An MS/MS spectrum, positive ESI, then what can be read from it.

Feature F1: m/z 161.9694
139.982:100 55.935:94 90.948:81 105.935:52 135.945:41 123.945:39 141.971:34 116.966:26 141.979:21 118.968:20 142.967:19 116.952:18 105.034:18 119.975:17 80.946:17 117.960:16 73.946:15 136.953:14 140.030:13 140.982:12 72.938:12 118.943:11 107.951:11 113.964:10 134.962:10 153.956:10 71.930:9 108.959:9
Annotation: Reads as inorganic or metal-containing ion. Observed at 9.0 min.

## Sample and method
Instrument: Q Exactive
Study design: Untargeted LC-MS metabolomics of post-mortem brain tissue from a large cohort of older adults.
This injection: run type: blank
Study: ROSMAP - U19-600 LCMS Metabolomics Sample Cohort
